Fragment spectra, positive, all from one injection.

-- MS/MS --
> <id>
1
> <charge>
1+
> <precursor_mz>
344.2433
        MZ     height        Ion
   60.0816        273  C3H10N+
   74.0972        320  C4H12N+
   81.0706         26
   85.1018         89   C6H13+
   88.1127        392  C5H14N+
   97.0653         27
   98.9847         25
  102.1282       1000  C6H16N+
  111.0444         25
  123.0806         40
Call: Ion formula probably C18H34NO5+. Observed at 305 s. Collision energy 30.

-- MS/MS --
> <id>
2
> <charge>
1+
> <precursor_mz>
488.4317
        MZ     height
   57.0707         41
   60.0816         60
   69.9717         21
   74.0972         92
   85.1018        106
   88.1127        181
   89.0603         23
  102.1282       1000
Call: Tentative formulas, best first: C28H58NO5+ (score 0.91, explains 81%). Assuming C28H58NO5+: fragment formulas: 85.1018 C6H13+, 57.0707 C4H9+. The spectrum may be mixed. Observed at 306 s. Collision energy 30.

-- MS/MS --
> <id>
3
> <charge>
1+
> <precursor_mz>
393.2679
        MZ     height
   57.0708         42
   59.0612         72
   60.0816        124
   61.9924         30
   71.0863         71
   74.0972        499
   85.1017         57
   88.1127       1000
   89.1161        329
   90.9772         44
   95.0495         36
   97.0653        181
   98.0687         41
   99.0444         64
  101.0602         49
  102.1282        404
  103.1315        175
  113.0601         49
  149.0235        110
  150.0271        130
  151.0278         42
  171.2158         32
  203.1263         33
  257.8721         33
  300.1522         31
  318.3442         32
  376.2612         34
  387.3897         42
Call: By mass alone: 102.1282 C6H16N+, 99.0444 C5H7O2+, 97.0653 C6H9O+, 88.1127 C5H14N+, 85.1017 C6H13+, 74.0972 C4H12N+, 71.0863 C5H11+, 60.0816 C3H10N+, 59.0612 C2H7N2+. Observed at 308 s. Collision energy 30.

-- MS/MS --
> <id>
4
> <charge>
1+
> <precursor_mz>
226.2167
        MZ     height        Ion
   69.0706         14
   72.0816        196  C4H10N+
   81.0705         15
   83.0862         51   C6H11+
   86.0971        426  C5H12N+
   90.9773        104
   95.0861         16
   97.0652         13
   97.1016         13
  100.1126        159  C6H14N+
  107.0859         27   C8H11+
  111.0445         19
  112.1124         13
  121.1013         40   C9H13+
  122.0966         39  C8H12N+
  123.0806         35  C8H11O+
  123.1171         44   C9H15+
  126.1280         39  C8H16N+
  127.1232         19
  141.1276         49  C9H17O+
  149.0963         35
  154.1591         13
  161.9697         36
  163.1481         13
  168.1748         44 C11H22N+
  169.1699         82
  184.1698         13
  226.2166       1000 C14H28NO+ (precursor)
Call: Likely formula C14H27NO ([M+H]+, ion C14H28NO+). Observed at 308 s. Collision energy 30.

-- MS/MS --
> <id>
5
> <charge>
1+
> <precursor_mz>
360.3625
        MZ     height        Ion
   58.0660         64   C3H8N+
   60.0816         97  C3H10N+
   74.0972         48  C4H12N+
   85.1018         10   C6H13+
   88.1127         91  C5H14N+
   91.0548        244    C7H7+
   97.0653          6
   99.0446          9
  101.0602          6
  102.1282         79  C6H16N+
  123.0807          6
  268.2999        214 C18H38N+
  360.3625       1000 C25H46N+ (precursor)
Call: [M]+ of C25H46N; probably Cetalkonium, CCCCCCCCCCCCCCCC[N+](C)(C)Cc1ccccc1 or a near isomer. Likely class: Benzene and substituted derivatives. Observed at 308 s. Collision energy 30.
Ranked candidates for C25H46N [M]+: Cetalkonium, CCCCCCCCCCCCCCCC[N+](C)(C)Cc1ccccc1 89%; none of these 11%

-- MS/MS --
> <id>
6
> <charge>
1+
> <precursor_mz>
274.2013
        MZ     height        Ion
   60.0816       1000
   74.0971        594
   88.1127        901
   95.0861        121   C7H11+
   97.0653        149   C6H9O+
   99.0446         88  C5H7O2+
   99.0809         74  C6H11O+
  101.0602        368  C5H9O2+
  102.1282        348
  109.0651        188   C7H9O+
  111.0444        220  C6H7O2+
  111.0809        344  C7H11O+
  113.0601        561  C6H9O2+
  121.1016        103   C9H13+
  123.0807        154  C8H11O+
  151.1121         86
  169.0861        124
  169.1225        132 C10H17O2+
  175.1120         92 C12H15O+
  181.0861         74
  183.1020         79
  183.1382         73 C11H19O2+
  193.1224        557 C12H17O2+
  203.1072         74
  211.1331        392 C12H19O3+
  221.1174        373
  239.1279        531
  257.1385        128
Call: Ion formula probably C14H28NO4+. The spectrum may be mixed. Observed at 308 s. Collision energy 30.

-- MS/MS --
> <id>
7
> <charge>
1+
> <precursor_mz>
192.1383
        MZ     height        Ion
   59.0500         38   C3H7O+
   72.0452         16
   97.0654         55   C6H9O+
   99.0446         73
  100.0762         64 C5H10NO+ (piece *C(=O)N(CC)CC)
  101.0601         24
  119.0495        527 C8H7O+ (piece *C(=O)c1cccc(C)c1)
  139.0756         16
  157.0860         24
  174.0918         23
  192.1384       1000 C12H18NO+ (precursor)
Call: [M+H]+ of C12H17NO, probably DEET, CCN(CC)C(=O)c1cccc(C)c1. Likely class: Benzene and substituted derivatives. Observed at 309 s. Collision energy 30.
Ranked candidates for C12H17NO [M+H]+: DEET, CCN(CC)C(=O)c1cccc(C)c1 76%; N,N-diethyl-4-methylbenzamide, CCN(CC)C(=O)c1ccc(C)cc1 4%; none of these 20%

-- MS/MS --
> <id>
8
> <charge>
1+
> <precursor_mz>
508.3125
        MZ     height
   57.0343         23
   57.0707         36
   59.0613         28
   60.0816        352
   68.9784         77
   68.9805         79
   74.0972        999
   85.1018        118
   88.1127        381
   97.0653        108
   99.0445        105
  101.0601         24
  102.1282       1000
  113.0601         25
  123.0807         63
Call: Tentative formulas, best first: C24H46NO10+ (score 0.77, explains 74%). Assuming C24H46NO10+: peaks explained: 123.0807 C8H11O+, 99.0445 C5H7O2+, 97.0653 C6H9O+, 85.1018 C6H13+. Observed at 309 s. Collision energy 30.

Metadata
Sample origin: Homo sapiens
MS platform: Thermo Q Exactive Orbitrap
Sample: extract: methanol/MTBE/water lipid extraction (upper MTBE phase); strain: MiaPaCa-2; material: pancreatic cancer cells; chromatography: Reversed phase; Cadenza CD-C18 HPLC column (3.0 μm) 2.0 mm i.d. x 150 mm length (Imtakt, CD025)
Title: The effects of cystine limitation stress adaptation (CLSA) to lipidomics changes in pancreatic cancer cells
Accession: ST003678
